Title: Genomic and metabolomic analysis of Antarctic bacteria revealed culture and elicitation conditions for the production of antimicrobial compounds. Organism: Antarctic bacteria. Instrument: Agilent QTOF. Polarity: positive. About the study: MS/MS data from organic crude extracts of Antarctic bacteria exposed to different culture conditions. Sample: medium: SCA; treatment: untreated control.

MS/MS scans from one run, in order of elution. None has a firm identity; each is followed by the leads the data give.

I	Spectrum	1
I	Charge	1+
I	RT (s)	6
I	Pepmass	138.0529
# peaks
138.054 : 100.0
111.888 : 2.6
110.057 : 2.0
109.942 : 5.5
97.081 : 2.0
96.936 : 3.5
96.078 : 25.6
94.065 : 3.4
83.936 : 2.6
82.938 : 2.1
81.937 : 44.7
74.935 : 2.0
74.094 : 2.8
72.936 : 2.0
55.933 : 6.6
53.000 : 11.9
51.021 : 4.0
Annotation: The ion is C7H8NO2+. A better scan would help confirm this.

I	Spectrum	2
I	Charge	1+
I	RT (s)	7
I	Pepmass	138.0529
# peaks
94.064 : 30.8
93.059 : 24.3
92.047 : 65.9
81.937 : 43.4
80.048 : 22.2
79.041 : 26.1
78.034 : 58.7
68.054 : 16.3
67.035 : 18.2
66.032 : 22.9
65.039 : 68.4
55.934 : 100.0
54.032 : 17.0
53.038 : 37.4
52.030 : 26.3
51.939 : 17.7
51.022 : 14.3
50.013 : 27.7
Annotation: The ion is C7H8NO2+.
Peak assignments: 51.022 = C4H3+ (loss of C3H5NO2) | 53.038 = C4H5+ (loss of C3H3NO2) | 54.032 = C3H4N+ (loss of C4H4O2) | 65.039 = C5H5+ (loss of C2H3NO2) | 78.034 = C5H4N+ (loss of C2H4O2) | 80.048 = C5H6N+ (loss of C2H2O2) | 94.064 = C6H8N+ (loss of CO2)

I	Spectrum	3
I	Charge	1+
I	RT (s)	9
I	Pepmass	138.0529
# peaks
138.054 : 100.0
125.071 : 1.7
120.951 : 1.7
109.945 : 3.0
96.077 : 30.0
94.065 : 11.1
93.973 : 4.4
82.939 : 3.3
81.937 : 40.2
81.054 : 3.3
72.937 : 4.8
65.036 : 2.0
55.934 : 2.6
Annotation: The ion is C7H8NO2+. A better scan would help confirm this.

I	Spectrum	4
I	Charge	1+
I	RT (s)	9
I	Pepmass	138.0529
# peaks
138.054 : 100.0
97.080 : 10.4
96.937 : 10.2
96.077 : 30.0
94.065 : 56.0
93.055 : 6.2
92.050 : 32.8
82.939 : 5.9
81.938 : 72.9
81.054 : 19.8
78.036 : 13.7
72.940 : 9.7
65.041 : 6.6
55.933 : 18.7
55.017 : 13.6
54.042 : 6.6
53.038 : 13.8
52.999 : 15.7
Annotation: The ion is C7H8NO2+.

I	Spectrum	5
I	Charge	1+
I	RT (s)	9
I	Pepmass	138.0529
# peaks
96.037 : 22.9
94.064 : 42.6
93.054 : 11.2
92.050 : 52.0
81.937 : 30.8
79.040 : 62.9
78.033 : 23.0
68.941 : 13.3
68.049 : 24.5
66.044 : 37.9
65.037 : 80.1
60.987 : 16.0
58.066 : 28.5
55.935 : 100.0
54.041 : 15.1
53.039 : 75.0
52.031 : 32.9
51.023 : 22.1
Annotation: The ion is C7H8NO2+. Likely class: Pyridines and derivatives.
Peak assignments: 51.023 = C4H3+ (loss of C3H5NO2) | 53.039 = C4H5+ (loss of C3H3NO2) | 65.037 = C5H5+ (loss of C2H3NO2) | 68.049 = C4H6N+ (loss of C3H2O2) | 78.033 = C5H4N+ (loss of C2H4O2) | 92.050 = C6H6N+ (loss of CH2O2) | 94.064 = C6H8N+ (loss of CO2)

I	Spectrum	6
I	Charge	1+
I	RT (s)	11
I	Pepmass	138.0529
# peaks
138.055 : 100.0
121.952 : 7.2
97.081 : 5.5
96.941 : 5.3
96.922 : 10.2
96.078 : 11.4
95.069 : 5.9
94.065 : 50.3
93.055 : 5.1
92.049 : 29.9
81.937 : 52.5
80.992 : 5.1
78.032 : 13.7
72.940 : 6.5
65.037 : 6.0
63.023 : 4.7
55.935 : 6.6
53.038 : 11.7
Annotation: The ion is C7H8NO2+.
Peak assignments: 53.038 = C4H5+ (loss of C3H3NO2) | 63.023 = C5H3+ (loss of C2H5NO2) | 65.037 = C5H5+ (loss of C2H3NO2) | 78.032 = C5H4N+ (loss of C2H4O2) | 92.049 = C6H6N+ (loss of CH2O2) | 94.065 = C6H8N+ (loss of CO2) | 138.055 = C7H8NO2+ precursor

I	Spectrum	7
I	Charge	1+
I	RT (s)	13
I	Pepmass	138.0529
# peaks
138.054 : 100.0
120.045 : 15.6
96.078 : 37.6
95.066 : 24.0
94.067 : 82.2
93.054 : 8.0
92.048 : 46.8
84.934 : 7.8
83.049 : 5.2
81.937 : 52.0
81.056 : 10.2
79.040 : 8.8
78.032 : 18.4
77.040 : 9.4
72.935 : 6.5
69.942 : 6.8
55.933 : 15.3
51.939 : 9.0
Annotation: Tentative composition C7H8NO2+. A better scan would help confirm this.

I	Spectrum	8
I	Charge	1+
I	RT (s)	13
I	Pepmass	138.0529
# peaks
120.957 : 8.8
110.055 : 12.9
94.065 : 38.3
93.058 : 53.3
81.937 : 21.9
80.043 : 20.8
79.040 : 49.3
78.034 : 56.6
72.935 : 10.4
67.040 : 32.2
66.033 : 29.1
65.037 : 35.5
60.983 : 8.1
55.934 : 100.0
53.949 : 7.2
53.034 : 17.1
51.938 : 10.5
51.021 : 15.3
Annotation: The ion is C7H8NO2+. A better scan would help confirm this.
Peak assignments: 51.021 = C4H3+ (loss of C3H5NO2) | 65.037 = C5H5+ (loss of C2H3NO2) | 66.033 = C4H4N+ (loss of C3H4O2) | 78.034 = C5H4N+ (loss of C2H4O2) | 94.065 = C6H8N+ (loss of CO2)

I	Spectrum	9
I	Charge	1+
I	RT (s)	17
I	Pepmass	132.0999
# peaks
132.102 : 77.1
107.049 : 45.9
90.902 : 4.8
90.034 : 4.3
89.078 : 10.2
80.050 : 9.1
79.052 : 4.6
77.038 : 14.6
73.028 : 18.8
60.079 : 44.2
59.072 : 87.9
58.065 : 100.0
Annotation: Likely formula C6H13NO2 ([M+H]+, ion C6H14NO2+).
Possible structures for C6H13NO2 [M+H]+ (probability): 0.56 Beta-alanine betaine, C[N+](C)(C)CCC(=O)[O-] | 0.44 none of these
Peak assignments: 58.065 = C3H8N+ (loss of C3H6O2) | 60.079 = C3H10N+ (loss of C3H4O2) | 73.028 = C3H5O2+ (loss of C3H9N) | 80.050 = C5H6N+ (loss of CH8O2) | 132.102 = C6H14NO2+ precursor

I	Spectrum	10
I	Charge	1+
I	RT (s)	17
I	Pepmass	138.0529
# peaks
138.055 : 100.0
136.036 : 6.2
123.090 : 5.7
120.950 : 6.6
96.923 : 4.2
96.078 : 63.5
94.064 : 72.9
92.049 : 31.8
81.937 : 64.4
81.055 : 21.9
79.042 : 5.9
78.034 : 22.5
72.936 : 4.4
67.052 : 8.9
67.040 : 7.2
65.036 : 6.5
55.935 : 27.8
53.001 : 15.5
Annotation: Tentative composition C7H8NO2+. A better scan would help confirm this.

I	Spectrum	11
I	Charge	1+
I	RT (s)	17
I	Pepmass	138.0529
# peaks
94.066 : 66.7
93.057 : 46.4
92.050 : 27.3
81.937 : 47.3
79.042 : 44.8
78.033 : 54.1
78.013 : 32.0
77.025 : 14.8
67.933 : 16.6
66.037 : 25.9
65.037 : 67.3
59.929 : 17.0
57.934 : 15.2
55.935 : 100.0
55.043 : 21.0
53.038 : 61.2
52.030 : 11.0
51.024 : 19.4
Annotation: The ion is C7H8NO2+. A better scan would help confirm this.
Peak assignments: 51.024 = C4H3+ (loss of C3H5NO2) | 53.038 = C4H5+ (loss of C3H3NO2) | 65.037 = C5H5+ (loss of C2H3NO2) | 78.033 = C5H4N+ (loss of C2H4O2) | 92.050 = C6H6N+ (loss of CH2O2) | 94.066 = C6H8N+ (loss of CO2)

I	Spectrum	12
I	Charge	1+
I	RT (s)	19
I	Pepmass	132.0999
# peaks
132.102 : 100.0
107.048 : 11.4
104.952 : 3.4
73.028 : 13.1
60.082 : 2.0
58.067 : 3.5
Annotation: Likely formula C6H13NO2 ([M+H]+, ion C6H14NO2+).

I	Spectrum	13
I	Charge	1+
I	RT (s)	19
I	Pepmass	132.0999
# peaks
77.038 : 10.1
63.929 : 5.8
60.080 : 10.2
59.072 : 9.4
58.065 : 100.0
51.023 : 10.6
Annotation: Likely formula C6H13NO2 ([M+H]+, ion C6H14NO2+).
Possible structures (probability): 0.29 Alanine betaine, CC(C(=O)[O-])[N+](C)(C)C as [M+H]+ | 0.07 (2-methoxy-2-oxoethyl)-trimethylazanium, COC(=O)C[N+](C)(C)C as [M]+ | 0.04 Beta-alanine betaine, C[N+](C)(C)CCC(=O)[O-] as [M+H]+ | 0.04 (3-hydroxy-2-oxopropyl)-trimethylazanium, C[N+](C)(C)CC(=O)CO as [M]+ | 0.56 none of these
Peak assignments: 51.023 = C4H3+ (loss of C2H11NO2) | 58.065 = C3H8N+ (loss of C3H6O2) | 60.080 = C3H10N+ (loss of C3H4O2)

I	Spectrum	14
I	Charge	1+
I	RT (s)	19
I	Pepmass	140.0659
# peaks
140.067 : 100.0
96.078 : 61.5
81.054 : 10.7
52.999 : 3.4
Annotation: Tentative composition C5H11NNaO2+.
Possible structures for C5H11NO2 [M+Na]+ (probability): 0.14 Isovaline, CCC(C)(N)C(=O)O | 0.86 none of these
Peak assignments: 52.999 = CH2NaO+ (loss of C4H9NO) | 96.078 = C4H11NNa+ (loss of CO2) | 140.067 = C5H11NNaO2+ precursor

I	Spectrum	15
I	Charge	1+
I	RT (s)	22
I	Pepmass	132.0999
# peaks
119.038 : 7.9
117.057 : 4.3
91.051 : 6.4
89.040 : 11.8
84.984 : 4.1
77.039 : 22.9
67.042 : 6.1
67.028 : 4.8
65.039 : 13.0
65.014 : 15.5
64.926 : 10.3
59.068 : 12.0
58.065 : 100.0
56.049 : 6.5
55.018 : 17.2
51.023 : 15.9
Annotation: By mass alone: 58.065 C3H8N+, 56.049 C3H6N+.
